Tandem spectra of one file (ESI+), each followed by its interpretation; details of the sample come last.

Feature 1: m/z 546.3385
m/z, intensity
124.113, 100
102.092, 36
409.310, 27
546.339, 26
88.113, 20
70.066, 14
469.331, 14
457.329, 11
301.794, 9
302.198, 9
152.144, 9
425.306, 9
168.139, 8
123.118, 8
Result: Small ions: 124.113 C8H14N+, 102.092 C5H12NO+, 88.113 C5H14N+. Formula: undetermined. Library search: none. Retention 36 s. Energy setting: 40.

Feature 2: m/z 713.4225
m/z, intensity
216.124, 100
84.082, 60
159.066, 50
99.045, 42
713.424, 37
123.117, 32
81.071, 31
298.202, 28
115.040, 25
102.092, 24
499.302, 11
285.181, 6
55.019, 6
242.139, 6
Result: Tentative composition C36H61N2O12+. Retention 36 s. Energy setting: 40.

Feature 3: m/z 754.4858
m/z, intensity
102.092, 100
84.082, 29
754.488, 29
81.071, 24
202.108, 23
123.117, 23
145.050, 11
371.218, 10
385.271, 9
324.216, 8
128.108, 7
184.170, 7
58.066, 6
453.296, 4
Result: Small ions: 102.092 C5H12NO+, 84.082 C5H10N+, 81.071 C6H9+. Often a marker: 84.082 (lysine or pipecolate immonium); isomers are possible. Formula: undetermined. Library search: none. Retention 37 s. Energy setting: 40.

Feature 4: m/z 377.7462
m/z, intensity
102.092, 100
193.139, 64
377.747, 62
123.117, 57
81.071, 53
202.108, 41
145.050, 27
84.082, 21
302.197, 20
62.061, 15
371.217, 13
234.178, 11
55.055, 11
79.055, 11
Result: Small ions: 123.117 C9H15+, 102.092 C5H12NO+, 81.071 C6H9+. Formula: undetermined. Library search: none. Retention 37 s. Energy setting: 40.

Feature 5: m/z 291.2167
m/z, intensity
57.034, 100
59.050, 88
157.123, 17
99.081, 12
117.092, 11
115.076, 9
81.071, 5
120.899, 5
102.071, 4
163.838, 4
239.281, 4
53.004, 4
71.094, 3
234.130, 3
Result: Tentatively C=CCOCC(C)OCC(C)OCC(C)OCC(C)O or a related isomer (C15H30O5, [M+H]+). Retention 37 s. Energy setting: 40.
Structure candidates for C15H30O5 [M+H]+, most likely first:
  0.40 C=CCOCC(C)OCC(C)OCC(C)OCC(C)O
  0.18 2-[2-[2-(2-prop-2-enoxypropoxy)propoxy]propoxy]propan-1-ol, C=CCOC(C)COC(C)COC(C)COC(C)CO
  0.42 other

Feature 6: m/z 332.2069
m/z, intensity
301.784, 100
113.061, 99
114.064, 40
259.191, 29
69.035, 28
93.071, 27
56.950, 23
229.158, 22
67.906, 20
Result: Tentative composition C16H30NO6+. Another ion of the same compound would help confirm this. Some main peaks are unassigned, so the spectrum may be mixed. Retention 38 s. Energy setting: 40.

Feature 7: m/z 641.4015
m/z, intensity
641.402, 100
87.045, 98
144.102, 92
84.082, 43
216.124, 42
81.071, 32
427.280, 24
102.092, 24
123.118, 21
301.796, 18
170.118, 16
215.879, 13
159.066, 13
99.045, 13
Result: Small ions: 144.102 C7H14NO2+, 87.045 C4H7O2+, 84.082 C5H10N+. Often a marker: 84.082 (lysine or pipecolate immonium); isomers are possible. Formula: undetermined. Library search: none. Retention 38 s. Energy setting: 40.

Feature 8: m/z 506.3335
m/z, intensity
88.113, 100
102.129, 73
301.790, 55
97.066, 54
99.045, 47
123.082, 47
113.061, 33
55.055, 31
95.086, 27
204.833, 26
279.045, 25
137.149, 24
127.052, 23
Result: Small ions: 102.129 C6H16N+, 97.066 C6H9O+, 88.113 C5H14N+. Formula: undetermined. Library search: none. Retention 38 s. Energy setting: 40.

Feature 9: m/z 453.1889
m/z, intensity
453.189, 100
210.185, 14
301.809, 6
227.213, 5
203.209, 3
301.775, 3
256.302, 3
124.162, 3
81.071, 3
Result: The ion is C24H30NaO7+. Another ion of the same compound would help confirm this. Retention 39 s. Energy setting: 40.

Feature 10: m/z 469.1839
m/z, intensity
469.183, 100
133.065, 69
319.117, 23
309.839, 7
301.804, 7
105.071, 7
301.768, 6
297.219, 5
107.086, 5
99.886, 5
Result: Small ions: 133.065 C9H9O+, 107.086 C8H11+, 105.071 C8H9+. Tentative formulas, best first: C24H30NaO8+, score 0.49. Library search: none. Retention 40 s. Energy setting: 40.

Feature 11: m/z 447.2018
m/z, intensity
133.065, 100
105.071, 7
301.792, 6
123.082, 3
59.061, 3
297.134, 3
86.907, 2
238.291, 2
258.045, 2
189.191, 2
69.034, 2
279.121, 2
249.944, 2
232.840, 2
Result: Likely formula C24H30O8 ([M+H]+, ion C24H31O8+). Class: Benzene and substituted derivatives. Retention 40 s. Energy setting: 40.

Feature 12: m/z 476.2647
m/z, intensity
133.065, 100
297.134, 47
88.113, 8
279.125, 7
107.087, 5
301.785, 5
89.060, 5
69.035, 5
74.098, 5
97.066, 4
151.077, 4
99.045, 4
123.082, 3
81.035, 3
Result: Peaks explained: 279.125 C15H19O5+, 133.065 C9H9O+, 107.087 C8H11+, 97.066 C6H9O+, 69.035 C4H5O+. Tentative composition C26H38NO7+. Retention 40 s. Energy setting: 40.

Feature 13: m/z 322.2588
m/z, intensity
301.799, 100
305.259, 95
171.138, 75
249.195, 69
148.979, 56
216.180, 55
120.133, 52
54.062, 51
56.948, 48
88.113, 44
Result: The ion is C16H36NO5+. This scan alone may not settle the call. Retention 40 s. Energy setting: 40.

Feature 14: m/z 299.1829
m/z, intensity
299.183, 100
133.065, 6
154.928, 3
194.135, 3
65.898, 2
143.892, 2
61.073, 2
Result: The ion is C14H28NaO5+. Another ion of the same compound would help confirm this. Retention 41 s. Energy setting: 40.

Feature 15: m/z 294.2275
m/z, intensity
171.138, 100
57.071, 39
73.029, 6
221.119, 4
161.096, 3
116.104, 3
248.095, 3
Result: Likely formula C14H28O5 ([M+NH4]+, ion C14H32NO5+). Some main peaks are unassigned, so the spectrum may be mixed. Retention 41 s. Energy setting: 40.

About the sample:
Source: Homo sapiens
Acquired on: Thermo Q Exactive HF hybrid Orbitrap
Sample: treatment: mock infection (DMEM only); strain: A549; material: A549 cells; time: 4 days
Dataset: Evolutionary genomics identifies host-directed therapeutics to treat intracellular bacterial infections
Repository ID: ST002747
